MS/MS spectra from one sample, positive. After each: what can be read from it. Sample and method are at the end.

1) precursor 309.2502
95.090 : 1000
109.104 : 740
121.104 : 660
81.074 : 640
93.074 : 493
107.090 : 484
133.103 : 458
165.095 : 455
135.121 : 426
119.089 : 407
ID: No confident formula. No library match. Retention 6.6 min.

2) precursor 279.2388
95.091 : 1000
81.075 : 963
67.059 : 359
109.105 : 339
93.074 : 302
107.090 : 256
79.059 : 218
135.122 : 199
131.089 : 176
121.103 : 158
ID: No confident formula. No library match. Retention 6.7 min.

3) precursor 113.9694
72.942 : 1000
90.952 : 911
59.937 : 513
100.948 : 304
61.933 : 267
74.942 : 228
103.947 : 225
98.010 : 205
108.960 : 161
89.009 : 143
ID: Reads as inorganic or metal-containing ion. Retention 12.4 min.

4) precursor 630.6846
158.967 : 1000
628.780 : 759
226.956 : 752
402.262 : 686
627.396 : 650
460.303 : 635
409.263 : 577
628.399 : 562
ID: Reads as inorganic or metal-containing ion. This scan alone may not settle the call. Retention 11.5 min.

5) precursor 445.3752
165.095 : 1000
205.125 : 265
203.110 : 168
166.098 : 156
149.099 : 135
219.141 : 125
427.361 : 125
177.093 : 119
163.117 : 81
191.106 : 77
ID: Candidate ion formulas, none certain: C26H53O3S+ 0.12. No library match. Retention 8.3 min.

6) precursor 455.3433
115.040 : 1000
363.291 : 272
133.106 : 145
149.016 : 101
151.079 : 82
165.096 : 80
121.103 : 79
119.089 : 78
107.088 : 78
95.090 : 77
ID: No confident formula. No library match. Retention 7.3 min.

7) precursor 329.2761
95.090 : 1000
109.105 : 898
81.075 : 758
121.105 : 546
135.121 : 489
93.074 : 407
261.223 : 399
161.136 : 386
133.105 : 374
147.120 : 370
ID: No confident formula. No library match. Retention 6.6 min.

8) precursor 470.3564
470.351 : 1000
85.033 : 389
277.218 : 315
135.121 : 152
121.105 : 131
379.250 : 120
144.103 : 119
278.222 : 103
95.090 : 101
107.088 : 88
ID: No confident formula. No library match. Retention 6.2 min.

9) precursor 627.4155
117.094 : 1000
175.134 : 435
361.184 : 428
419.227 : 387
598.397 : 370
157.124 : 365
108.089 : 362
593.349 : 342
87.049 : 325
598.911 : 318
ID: No confident formula. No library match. Retention 7.8 min.

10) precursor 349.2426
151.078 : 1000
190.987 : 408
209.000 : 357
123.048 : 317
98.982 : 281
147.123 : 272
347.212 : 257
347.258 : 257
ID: Best ion formula, uncertain: C21H33O4+. This scan alone may not settle the call. Retention 6.9 min.

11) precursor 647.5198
279.234 : 1000 "C18H31O2+"
297.245 : 281 "C18H33O3+"
280.237 : 210
261.224 : 193 "C18H29O+"
109.104 : 75
243.214 : 65 "C18H27+"
298.248 : 62
95.090 : 59
262.226 : 51
161.137 : 48
ID: Best ion formula, uncertain: C36H71O9+. Retention 6.3 min.

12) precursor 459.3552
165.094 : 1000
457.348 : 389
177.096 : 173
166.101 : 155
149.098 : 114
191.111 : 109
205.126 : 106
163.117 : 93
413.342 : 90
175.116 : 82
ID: No confident formula. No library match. Retention 8.1 min.

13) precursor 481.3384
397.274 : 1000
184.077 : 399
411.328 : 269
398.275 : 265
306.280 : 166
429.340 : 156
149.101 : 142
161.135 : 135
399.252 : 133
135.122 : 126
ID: No confident formula. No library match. Retention 6.5 min.

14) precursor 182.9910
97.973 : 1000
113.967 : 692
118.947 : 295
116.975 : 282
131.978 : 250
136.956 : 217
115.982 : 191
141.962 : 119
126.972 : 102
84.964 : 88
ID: Reads as inorganic or metal-containing ion. Retention 12.4 min.

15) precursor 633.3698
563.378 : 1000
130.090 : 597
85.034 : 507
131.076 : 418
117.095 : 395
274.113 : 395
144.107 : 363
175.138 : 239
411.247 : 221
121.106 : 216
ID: No confident formula. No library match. Retention 6.0 min.

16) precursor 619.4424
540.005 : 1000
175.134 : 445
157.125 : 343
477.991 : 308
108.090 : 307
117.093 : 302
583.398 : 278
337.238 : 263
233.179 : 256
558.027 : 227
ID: No confident formula. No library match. Retention 8.3 min.

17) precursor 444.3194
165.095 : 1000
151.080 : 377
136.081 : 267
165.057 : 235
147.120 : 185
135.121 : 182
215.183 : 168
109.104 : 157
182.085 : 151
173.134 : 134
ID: No confident formula. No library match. Retention 7.4 min.

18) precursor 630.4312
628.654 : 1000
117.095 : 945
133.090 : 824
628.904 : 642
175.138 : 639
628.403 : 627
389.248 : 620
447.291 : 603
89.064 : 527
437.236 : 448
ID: Reads as siloxane background ion. This scan alone may not settle the call. Retention 9.0 min.

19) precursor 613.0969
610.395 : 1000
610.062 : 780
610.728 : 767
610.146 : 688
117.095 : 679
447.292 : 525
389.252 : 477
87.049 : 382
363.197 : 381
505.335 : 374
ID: No confident formula. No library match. Retention 9.3 min.

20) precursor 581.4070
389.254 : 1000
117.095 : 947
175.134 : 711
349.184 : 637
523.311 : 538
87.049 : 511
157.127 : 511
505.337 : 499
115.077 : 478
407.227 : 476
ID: No confident formula. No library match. Retention 8.9 min.

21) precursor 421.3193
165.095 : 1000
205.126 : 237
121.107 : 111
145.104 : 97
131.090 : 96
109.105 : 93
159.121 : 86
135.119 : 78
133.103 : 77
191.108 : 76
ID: No confident formula. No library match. Retention 7.6 min.

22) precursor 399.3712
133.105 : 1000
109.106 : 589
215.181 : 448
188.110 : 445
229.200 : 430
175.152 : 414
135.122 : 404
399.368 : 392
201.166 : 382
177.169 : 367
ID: Best ion formula, uncertain: C27H47N2+. This scan alone may not settle the call. Retention 7.7 min.

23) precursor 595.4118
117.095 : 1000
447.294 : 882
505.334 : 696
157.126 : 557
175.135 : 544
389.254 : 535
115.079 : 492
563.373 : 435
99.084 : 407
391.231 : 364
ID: Best ion formula, uncertain: C32H58NaO8+. The selected precursor is its M+2 isotope peak. Retention 9.6 min.

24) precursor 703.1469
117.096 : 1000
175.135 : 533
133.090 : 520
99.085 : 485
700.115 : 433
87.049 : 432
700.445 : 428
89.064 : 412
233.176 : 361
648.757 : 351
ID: Reads as siloxane background ion. This scan alone may not settle the call. Retention 9.5 min.

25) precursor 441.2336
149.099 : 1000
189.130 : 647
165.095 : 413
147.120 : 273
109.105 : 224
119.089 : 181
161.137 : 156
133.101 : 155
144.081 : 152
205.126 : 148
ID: Candidate ion formulas, none certain: C24H33N4O2S+ 0.09. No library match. Retention 7.0 min.

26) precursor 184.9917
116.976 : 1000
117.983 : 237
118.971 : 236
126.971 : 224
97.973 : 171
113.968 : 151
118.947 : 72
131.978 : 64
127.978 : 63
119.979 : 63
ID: Reads as inorganic or metal-containing ion. Retention 12.4 min.

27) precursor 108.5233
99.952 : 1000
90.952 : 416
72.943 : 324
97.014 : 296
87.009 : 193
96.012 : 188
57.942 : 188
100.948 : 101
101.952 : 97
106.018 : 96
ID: Reads as inorganic or metal-containing ion. Retention 12.4 min.

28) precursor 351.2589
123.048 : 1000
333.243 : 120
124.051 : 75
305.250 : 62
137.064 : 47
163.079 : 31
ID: Candidate ion formulas, none certain: C18H39O4S+ 0.21. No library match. Retention 6.6 min.

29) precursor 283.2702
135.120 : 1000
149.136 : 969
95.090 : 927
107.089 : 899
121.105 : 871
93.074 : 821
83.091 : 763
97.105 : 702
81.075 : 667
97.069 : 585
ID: No confident formula. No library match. Retention 7.3 min.

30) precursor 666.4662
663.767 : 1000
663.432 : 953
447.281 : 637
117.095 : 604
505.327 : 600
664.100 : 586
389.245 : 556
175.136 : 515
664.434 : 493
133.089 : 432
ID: No confident formula. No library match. Retention 9.6 min.

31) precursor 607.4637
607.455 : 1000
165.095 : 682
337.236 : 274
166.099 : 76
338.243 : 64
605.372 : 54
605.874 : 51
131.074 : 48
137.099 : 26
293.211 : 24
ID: Best ion formula, uncertain: C34H64NaO7+. Another ion of the same compound would help confirm this. Retention 7.5 min.

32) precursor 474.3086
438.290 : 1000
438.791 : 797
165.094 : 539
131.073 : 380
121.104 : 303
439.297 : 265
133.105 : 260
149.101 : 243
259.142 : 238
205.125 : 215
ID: Neutral losses: 2 H2O to 438.290. No confident formula. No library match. Retention 7.1 min.

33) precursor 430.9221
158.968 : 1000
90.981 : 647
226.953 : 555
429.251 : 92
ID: Reads as inorganic or metal-containing ion. This scan alone may not settle the call. Retention 12.2 min.

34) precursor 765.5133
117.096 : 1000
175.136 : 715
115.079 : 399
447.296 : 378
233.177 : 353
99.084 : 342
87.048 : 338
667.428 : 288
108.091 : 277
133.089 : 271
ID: No confident formula. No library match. Retention 8.6 min.

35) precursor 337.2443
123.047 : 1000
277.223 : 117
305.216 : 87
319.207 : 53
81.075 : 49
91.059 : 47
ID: Neutral losses: C2H4O2 to 277.223. Candidate ion formulas, none certain: C17H37O4S+ 0.19. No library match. Retention 6.9 min.

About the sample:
Source: Mus musculus
Instrument: impact
Sample: time: day 17 post-infection; method: LC-MS C18 positive ESI, maXis Impact; health: healthy; material: feces; infection phase: post; treatment: uninfected control; latitude and longitude as deposited: 32.84 N, 117.26 W; extract: 50% methanol
